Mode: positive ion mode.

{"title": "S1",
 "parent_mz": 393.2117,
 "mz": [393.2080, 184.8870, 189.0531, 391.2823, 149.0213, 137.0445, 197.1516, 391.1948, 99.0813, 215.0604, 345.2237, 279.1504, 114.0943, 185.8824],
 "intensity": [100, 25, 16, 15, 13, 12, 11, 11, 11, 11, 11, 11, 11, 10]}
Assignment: Formula: undetermined. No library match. Observed at 9.3 min.

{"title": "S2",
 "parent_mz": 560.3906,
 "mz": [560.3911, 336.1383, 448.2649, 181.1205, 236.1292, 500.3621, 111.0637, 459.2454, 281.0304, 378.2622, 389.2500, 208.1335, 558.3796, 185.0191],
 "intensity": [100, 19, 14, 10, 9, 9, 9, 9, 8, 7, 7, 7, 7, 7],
 "assignment": ["precursor", "C15H23NNaO6+", "C23H39NNaO6+", "", "C13H18NO3+", "", "", "", "", "", "", "C12H18NO2+", "", ""]}
Assignment: Tentative composition C31H55NNaO6+. This scan alone may not settle the call. Confidence 0.69. Observed at 9.3 min.

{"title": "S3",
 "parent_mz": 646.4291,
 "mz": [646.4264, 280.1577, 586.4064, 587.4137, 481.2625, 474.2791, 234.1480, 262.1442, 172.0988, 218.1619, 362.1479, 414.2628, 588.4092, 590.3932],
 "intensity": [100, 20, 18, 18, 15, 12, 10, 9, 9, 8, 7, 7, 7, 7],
 "assignment": ["precursor", "C15H22NO4+", "C33H57NNaO6+ loss of C2H4O2", "", "", "C25H41NNaO6+", "", "", "C8H14NO3+", "", "", "C23H37NNaO4+", "", ""]}
Assignment: Tentative composition C35H61NNaO8+. This scan alone may not settle the call. Confidence 0.74. Observed at 9.4 min.

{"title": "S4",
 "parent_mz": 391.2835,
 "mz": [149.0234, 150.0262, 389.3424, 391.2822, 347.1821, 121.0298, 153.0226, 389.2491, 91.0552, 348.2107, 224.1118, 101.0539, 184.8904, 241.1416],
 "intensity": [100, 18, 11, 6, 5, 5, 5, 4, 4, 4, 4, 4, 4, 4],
 "assignment": ["C8H5O3+", "", "", "precursor", "", "C7H5O2+", "", "", "C7H7+", "", "", "", "", "C13H21O4+"]}
Assignment: Tentatively Dioctyl Phthalate, CCCCCCCCOC(=O)c1ccccc1C(=O)OCCCCCCCC or a related isomer (C24H38O4, [M+H]+). Confidence 0.65. Observed at 9.5 min.
Candidates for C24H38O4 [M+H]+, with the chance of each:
  2-O-octan-3-yl 1-O-octyl benzene-1,2-dicarboxylate, CCCCCCCCOC(=O)c1ccccc1C(=O)OC(CC)CCCCC 0.11
  Dioctyl Phthalate, CCCCCCCCOC(=O)c1ccccc1C(=O)OCCCCCCCC 0.05
  2-hexadecoxycarbonylbenzoic acid, CCCCCCCCCCCCCCCCOC(=O)c1ccccc1C(=O)O 0.04
  1-O-pentyl 2-O-undecyl benzene-1,2-dicarboxylate, CCCCCCCCCCCOC(=O)c1ccccc1C(=O)OCCCCC (in silico) 0.03
  other 0.77

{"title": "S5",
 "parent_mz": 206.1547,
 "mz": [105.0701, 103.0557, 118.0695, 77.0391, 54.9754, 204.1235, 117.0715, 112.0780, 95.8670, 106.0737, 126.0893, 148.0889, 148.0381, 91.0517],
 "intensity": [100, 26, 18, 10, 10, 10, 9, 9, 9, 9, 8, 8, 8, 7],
 "assignment": ["C8H9+", "C8H7+", "", "C6H5+", "", "", "C9H9+ loss of C4H11NO", "", "", "", "", "", "", ""]}
Assignment: Tentative composition C13H20NO+. Confidence 0.81. Observed at 9.6 min.

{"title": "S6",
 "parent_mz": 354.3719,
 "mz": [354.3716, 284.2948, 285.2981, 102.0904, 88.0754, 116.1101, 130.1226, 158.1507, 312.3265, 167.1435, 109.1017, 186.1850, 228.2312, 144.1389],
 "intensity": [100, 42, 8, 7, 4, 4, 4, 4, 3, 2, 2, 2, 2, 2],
 "assignment": ["precursor", "C18H38NO+ loss of C5H10", "", "C5H12NO+", "C4H10NO+", "", "C7H16NO+", "", "C20H42NO+ loss of C3H6", "C11H19O+", "C8H13+", "C11H24NO+", "C14H30NO+", "C8H18NO+"]}
Assignment: C23H48NO+; most likely C23H47NO as [M+H]+. No structure assigned. Confidence 0.93. Observed at 9.9 min.
Candidates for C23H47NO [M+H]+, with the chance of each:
  amylamine-C18:0, CCCCCCCCCCCCCCCCCC(=O)NCCCCC 0.23
  N-(3-methylbutyl)octadecanamide, CCCCCCCCCCCCCCCCCC(=O)NCCC(C)C 0.13
  CCCCCCCCCCCCCCCCCC(=O)NCC(C)CC (in silico) 0.09
  other 0.55

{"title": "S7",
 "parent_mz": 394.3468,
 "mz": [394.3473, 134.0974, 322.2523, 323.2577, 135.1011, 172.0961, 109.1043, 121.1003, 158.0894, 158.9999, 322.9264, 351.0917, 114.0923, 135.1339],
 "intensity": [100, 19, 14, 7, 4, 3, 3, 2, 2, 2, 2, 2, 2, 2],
 "assignment": ["precursor", "C9H12N+", "C23H32N+ from *C(C)(C)c1ccc(Nc2ccc(C(C)(C)CC(C)(C)C)cc2)cc1", "", "", "", "", "C9H13+", "", "", "", "", "", ""]}
Assignment: [M+H]+ of C28H43N, probably DODPA, CC(C)(C)CC(C)(C)c1ccc(Nc2ccc(C(C)(C)CC(C)(C)C)cc2)cc1. Confidence 0.80. Observed at 10.1 min.
Candidates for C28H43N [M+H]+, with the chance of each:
  DODPA, CC(C)(C)CC(C)(C)c1ccc(Nc2ccc(C(C)(C)CC(C)(C)C)cc2)cc1 0.80
  other 0.20

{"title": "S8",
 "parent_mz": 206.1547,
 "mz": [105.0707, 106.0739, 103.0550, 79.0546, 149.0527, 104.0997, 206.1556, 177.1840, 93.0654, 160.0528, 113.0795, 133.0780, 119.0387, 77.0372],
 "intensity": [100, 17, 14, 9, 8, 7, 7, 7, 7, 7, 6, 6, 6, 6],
 "assignment": ["C8H9+", "", "C8H7+", "C6H7+", "", "", "precursor", "", "", "", "", "", "", "C6H5+"]}
Assignment: Tentative composition C13H20NO+. Confidence 0.66. Observed at 10.2 min.

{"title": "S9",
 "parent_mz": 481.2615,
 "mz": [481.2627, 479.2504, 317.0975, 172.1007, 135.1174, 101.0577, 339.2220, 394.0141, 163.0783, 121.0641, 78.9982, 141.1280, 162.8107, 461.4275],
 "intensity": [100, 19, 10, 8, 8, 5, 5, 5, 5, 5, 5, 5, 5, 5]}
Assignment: By mass alone: 135.1174 C10H15+. Formula: undetermined. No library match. Observed at 10.2 min.

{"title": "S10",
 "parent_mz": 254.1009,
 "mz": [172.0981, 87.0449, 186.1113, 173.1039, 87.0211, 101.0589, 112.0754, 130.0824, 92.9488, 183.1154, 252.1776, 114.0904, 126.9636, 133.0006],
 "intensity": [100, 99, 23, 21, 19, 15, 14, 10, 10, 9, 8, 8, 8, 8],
 "assignment": ["C8H14NO3+ loss of C2H3NaO2", "C4H7O2+", "", "", "", "C5H9O2+", "C6H10NO+", "", "", "", "", "C6H12NO+", "C2NaO5+", ""]}
Assignment: C10H17NNaO5+; most likely C10H17NO5 as [M+Na]+. No structure assigned. This scan alone may not settle the call. Confidence 0.74. Observed at 10.8 min.
Candidates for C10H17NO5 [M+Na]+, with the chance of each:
  2-[acetyl(2-acetyloxyethyl)amino]ethyl acetate, CC(=O)OCCN(CCOC(C)=O)C(C)=O 0.37
  other 0.63

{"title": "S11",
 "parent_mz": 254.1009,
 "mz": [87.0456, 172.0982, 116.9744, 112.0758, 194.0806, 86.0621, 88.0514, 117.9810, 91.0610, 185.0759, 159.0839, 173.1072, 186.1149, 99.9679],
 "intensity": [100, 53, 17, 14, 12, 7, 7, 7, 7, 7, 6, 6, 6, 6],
 "assignment": ["C4H7O2+", "C8H14NO3+ loss of C2H3NaO2", "", "C6H10NO+", "", "", "", "", "", "", "", "", "", ""]}
Assignment: C10H17NNaO5+; most likely C10H17NO5 as [M+Na]+. No structure assigned. This scan alone may not settle the call. Confidence 0.74. Observed at 11.4 min.
Candidates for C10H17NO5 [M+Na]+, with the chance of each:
  2-[acetyl(2-acetyloxyethyl)amino]ethyl acetate, CC(=O)OCCN(CCOC(C)=O)C(C)=O 0.37
  other 0.63

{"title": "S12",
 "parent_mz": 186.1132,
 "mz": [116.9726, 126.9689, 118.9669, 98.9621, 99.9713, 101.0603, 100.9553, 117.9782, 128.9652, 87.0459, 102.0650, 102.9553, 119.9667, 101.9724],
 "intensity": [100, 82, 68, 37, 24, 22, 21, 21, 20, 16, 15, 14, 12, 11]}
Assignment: Tentative composition C9H16NO3+. The call may need more than this one scan. Much of the strong signal is not assigned to this ion. Observed at 11.5 min.

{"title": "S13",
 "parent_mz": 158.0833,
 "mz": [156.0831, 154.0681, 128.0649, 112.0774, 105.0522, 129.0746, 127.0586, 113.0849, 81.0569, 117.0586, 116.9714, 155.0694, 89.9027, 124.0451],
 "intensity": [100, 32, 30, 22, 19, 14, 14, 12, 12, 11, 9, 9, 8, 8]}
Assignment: Mass differences fit CH2O2 to 112.0774. By mass alone: 112.0774 C6H10NO+. Formula: undetermined. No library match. Observed at 12.1 min.

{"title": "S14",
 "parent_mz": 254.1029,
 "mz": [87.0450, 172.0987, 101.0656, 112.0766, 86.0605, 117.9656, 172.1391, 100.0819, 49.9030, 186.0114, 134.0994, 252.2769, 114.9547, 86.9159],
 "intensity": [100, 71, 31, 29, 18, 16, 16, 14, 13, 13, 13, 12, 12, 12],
 "assignment": ["C4H7O2+", "C8H14NO3+ loss of C2H3NaO2", "", "C6H10NO+", "C4H8NO+", "", "", "", "", "", "", "", "", ""]}
Assignment: C10H17NNaO5+; most likely C10H17NO5 as [M+Na]+. No structure assigned. This scan alone may not settle the call. Confidence 0.71. Observed at 12.9 min.
Candidates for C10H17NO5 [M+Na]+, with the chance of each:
  2-[acetyl(2-acetyloxyethyl)amino]ethyl acetate, CC(=O)OCCN(CCOC(C)=O)C(C)=O 0.32
  other 0.68

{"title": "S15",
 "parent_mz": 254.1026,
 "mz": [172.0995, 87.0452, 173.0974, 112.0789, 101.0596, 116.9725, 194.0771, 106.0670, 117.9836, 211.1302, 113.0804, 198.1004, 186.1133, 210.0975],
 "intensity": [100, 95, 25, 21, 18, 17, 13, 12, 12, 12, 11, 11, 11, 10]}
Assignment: Tentative composition C10H17NNaO5+. This scan alone may not settle the call. Much of the strong signal is not assigned to this ion. Observed at 13.5 min.

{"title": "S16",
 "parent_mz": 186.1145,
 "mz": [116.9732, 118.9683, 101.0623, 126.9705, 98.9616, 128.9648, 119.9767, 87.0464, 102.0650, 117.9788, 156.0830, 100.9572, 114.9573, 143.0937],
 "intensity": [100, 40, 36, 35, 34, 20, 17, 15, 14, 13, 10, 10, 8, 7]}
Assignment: Tentative composition C9H16NO3+. The call may need more than this one scan. Much of the strong signal is not assigned to this ion. Observed at 13.6 min.

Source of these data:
Source given for the study: environmental samples
Instrument: maXis
Preparation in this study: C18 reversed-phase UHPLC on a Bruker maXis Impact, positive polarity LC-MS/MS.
Material: bacterial isolate
Setting: cave
Project: Cave Bacteria Metabolic Profiling
MassIVE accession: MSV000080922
